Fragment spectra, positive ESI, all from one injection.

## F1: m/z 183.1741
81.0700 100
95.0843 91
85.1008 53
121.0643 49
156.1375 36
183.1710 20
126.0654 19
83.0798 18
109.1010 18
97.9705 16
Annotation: Ion C12H23O+, likely [M+H]+ of C12H22O; structure open. Retention 5.0 min.

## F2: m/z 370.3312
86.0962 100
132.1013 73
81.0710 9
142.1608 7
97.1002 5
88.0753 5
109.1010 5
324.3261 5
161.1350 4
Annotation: Likely Leu-C16:0, CCCCCCCCCCCCCCCC(=O)NC(CC(C)C)C(=O)O or a close isomer (C22H43NO3, [M+H]+). Retention 6.2 min.
Peaks: 86.0962: C5H12N+; 88.0753: C4H10NO+; 97.1002: C7H13+; 109.1010: C8H13+; 132.1013: C6H14NO2+; 324.3261: C21H42NO+ (loss of CH2O2)
Chance of each structure for C22H43NO3 [M+H]+: Leu-C16:0, CCCCCCCCCCCCCCCC(=O)NC(CC(C)C)C(=O)O, p=48%; N-Palmitoyl isoleucine, CCCCCCCCCCCCCCCC(=O)NC(C(=O)O)C(C)CC, p=3%; none of these, p=49%

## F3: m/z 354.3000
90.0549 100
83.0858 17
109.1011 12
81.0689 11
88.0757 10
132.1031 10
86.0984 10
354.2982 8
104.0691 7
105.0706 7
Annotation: Ion C21H40NO3+, likely [M+H]+ of C21H39NO3; structure open. Retention 5.7 min.
Peaks: 81.0689: C6H9+; 83.0858: C6H11+; 88.0757: C4H10NO+; 90.0549: C3H8NO2+; 105.0706: C8H9+; 109.1011: C8H13+; 354.2982: C21H40NO3+ (precursor)
Chance of each structure for C21H41NO4 [M+H-H2O]+: 2-(12-hydroxyoctadecanoylamino)propanoic acid, CCCCCCC(O)CCCCCCCCCCC(=O)NC(C)C(=O)O, p=19%; none of these, p=81%

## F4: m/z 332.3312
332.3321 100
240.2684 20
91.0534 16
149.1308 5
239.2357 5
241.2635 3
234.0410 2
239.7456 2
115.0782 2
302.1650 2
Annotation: [M]+ of C23H42N; a weak lead is Benzyl-dimethyl-tetradecylammonium, CCCCCCCCCCCCCC[N+](C)(C)Cc1ccccc1 or something close to it. Likely class: Benzene and substituted derivatives. Retention 6.0 min.
Peaks: 91.0534: C7H7+; 240.2684: C16H34N+ (loss of C7H8); 332.3321: C23H42N+ (precursor)
Chance of each structure: Benzyl-dimethyl-tetradecylammonium, CCCCCCCCCCCCCC[N+](C)(C)Cc1ccccc1 as [M]+, p=56%; Piptamine(antibiotic), CCCCCCCCCCCCCCCN(C)Cc1ccccc1 as [M+H]+, p=5%; N-benzylhexadecan-1-amine, CCCCCCCCCCCCCCCCNCc1ccccc1 as [M+H]+, p=4%; none of these, p=35%

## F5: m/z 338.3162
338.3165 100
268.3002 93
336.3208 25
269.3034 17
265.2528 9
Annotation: Ranked ion formulas (unconfirmed): C20H40N3O+ (45% of fragment height). Retention 6.8 min.

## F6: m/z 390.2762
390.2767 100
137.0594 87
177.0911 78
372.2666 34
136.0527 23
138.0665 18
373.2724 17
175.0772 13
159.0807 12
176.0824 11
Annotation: Ranked ion formulas (unconfirmed): C20H41NO4P+ (64% of fragment height). Precursor loses H2O to 372.2666. Fragments with one fitting formula: 138.0665 C6H8N3O+. Retention 5.2 min.

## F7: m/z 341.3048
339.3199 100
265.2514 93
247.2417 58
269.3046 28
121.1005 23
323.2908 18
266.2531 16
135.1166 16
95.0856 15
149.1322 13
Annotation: Ion C21H41O3+, likely [M+H]+ of C21H40O3; structure open. Retention 6.8 min.

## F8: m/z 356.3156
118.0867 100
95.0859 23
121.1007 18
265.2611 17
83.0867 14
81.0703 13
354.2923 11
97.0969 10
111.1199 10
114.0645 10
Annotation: [M+H]+ of C21H41NO3; a weak lead is N-Palmitoyl valine, CCCCCCCCCCCCCCCC(=O)NC(C(=O)O)C(C)C or something close to it. Retention 6.0 min.
Peaks: 81.0703: C6H9+; 95.0859: C7H11+; 118.0867: C5H12NO2+; 121.1007: C9H13+

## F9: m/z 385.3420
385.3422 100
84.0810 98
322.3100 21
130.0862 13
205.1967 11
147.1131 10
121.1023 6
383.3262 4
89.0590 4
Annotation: Ion C22H45N2O3+, likely [M+H]+ of C22H44N2O3; structure open. Retention 4.8 min.
Peaks: 84.0810: C5H10N+; 130.0862: C6H12NO2+; 147.1131: C6H15N2O2+; 322.3100: C21H40NO+ (loss of CH5NO2); 385.3422: C22H45N2O3+ (precursor)
Chance of each structure for C22H44N2O3 [M+H]+: 2-amino-6-(hexadecanoylamino)hexanoic acid, CCCCCCCCCCCCCCCC(=O)NCCCCC(N)C(=O)O, p=18%; Lys-C16:0, CCCCCCCCCCCCCCCC(=O)NC(CCCCN)C(=O)O, p=12%; none of these, p=70%

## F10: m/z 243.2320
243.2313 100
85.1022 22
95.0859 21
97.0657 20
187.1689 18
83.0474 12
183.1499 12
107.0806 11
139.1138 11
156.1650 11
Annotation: Ion formula probably C15H31O2+. Retention 6.0 min.

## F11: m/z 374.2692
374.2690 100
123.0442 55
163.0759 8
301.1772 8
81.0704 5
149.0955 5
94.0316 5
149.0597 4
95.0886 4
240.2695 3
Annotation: Ion formula probably C23H36NO3+. Retention 4.5 min.
Peaks: 81.0704: C6H9+; 123.0442: C7H7O2+; 149.0597: C9H9O2+; 149.0955: C10H13O+; 163.0759: C10H11O2+; 374.2690: C23H36NO3+ (precursor)

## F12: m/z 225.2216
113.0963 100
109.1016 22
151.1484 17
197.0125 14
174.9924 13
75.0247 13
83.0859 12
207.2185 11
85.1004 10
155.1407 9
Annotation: Ranked ion formulas (unconfirmed): C15H29O+ (36% of fragment height). Fragments with one fitting formula: 151.1484 C11H19+, 113.0963 C7H13O+, 109.1016 C8H13+, 83.0859 C6H11+. Retention 4.5 min.

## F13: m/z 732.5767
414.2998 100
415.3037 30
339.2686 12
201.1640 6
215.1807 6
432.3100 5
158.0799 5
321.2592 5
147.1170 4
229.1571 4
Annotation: Ion C44H78NO7+, likely [M+H]+ of C44H77NO7; structure open. Retention 6.8 min.
Peaks: 147.1170: C11H15+; 201.1640: C15H21+; 339.2686: C24H35O+; 414.2998: C26H40NO3+; 432.3100: C26H42NO4+
Chance of each structure for C44H77NO7 [M+H]+: CCCCCCC(O)CCCCCCCCCCC(=O)OC1CCC2(C)C(CCC3C2CC(O)C2(C)C(C(C)CCC(=O)NCC(=O)O)CCC32)C1 (in silico), p=17%; CCCCCCCCCCCCCCCC(O)CC(=O)OC1CCC2(C)C(CCC3C2CC(O)C2(C)C(C(C)CCC(=O)NCC(=O)O)CCC32)C1 (in silico), p=4%; none of these, p=79%

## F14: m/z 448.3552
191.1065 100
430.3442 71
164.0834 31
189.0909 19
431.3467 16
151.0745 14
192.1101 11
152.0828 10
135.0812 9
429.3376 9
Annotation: Ranked ion formulas (unconfirmed): C24H51NO4P+ (66% of fragment height). Precursor loses H2O to 430.3442. Retention 5.4 min.

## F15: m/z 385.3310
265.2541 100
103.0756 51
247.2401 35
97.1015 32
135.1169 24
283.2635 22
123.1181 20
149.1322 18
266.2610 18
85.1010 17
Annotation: The ion is C23H45O4+. Retention 6.9 min.
Peaks: 85.1010: C6H13+; 97.1015: C7H13+; 103.0756: C5H11O2+; 135.1169: C10H15+; 149.1322: C11H17+; 283.2635: C18H35O2+ (loss of C5H10O2)

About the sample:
Source: Homo sapiens
Instrument: maXis
Material: feces (swab extract)
Method: RP C18 LC-MS/MS positive, maXis qTOF
Extract: 90% ethanol
Dataset: AMG 500 antibiotics 09222016
